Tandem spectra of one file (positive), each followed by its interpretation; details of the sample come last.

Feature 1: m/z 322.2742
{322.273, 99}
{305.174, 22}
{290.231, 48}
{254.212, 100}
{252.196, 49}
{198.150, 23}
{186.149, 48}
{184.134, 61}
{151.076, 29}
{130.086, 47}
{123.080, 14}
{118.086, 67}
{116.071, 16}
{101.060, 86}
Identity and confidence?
C20H36NO2+; most likely C20H35NO2 as [M+H]+. No structure assigned. Observed at 8.0 min.

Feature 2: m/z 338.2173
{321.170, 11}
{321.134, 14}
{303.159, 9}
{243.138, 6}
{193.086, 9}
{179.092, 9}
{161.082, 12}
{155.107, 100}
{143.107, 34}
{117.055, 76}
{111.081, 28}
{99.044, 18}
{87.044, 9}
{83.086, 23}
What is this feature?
Ranked ion formulas (unconfirmed): C15H32NO7+ (score 0.33, explains 63%). Small ions: 143.107 C8H15O2+, 117.055 C5H9O3+, 111.081 C7H11O+. Observed at 8.0 min.

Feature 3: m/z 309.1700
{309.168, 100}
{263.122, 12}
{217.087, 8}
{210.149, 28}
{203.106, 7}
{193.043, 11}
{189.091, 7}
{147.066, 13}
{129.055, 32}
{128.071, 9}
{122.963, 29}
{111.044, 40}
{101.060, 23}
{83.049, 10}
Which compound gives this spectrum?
Small ions: 129.055 C6H9O3+, 111.044 C6H7O2+, 101.060 C5H9O2+. Observed at 7.8 min.

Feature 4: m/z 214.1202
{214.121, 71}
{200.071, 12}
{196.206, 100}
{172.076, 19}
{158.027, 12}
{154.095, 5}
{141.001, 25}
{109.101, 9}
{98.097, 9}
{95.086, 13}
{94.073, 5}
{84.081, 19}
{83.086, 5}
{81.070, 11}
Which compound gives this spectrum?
Ion formula probably C12H17NNaO+. This ion alone may not settle the call. Observed at 7.8 min.

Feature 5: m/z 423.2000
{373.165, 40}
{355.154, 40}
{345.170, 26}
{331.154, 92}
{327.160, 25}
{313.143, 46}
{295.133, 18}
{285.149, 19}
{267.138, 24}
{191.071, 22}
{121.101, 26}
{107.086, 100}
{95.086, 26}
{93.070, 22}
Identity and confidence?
Ion formula probably C20H32NaO8+. This ion alone may not settle the call. Observed at 7.9 min.

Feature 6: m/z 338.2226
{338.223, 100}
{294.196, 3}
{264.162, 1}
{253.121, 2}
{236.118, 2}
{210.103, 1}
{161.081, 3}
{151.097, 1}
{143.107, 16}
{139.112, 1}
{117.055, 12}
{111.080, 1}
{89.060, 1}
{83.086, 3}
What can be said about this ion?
Small ions: 143.107 C8H15O2+, 117.055 C5H9O3+, 83.086 C6H11+. Observed at 7.9 min.

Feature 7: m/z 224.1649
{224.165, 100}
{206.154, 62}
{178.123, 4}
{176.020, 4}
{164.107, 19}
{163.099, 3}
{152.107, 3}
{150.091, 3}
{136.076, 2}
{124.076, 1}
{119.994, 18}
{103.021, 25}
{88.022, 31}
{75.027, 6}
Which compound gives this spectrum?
C13H22NO2+; most likely C13H21NO2 as [M+H]+. No structure assigned. Observed at 8.0 min.

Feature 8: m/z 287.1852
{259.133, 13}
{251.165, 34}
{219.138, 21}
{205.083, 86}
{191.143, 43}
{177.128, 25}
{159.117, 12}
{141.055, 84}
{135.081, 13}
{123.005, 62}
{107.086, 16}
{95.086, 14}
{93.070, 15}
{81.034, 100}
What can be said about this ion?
Ion formula probably C15H27O5+. This ion alone may not settle the call. Observed at 7.9 min.

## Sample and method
Source given for the study: environmental samples
MS platform: Q Exactive
Preparation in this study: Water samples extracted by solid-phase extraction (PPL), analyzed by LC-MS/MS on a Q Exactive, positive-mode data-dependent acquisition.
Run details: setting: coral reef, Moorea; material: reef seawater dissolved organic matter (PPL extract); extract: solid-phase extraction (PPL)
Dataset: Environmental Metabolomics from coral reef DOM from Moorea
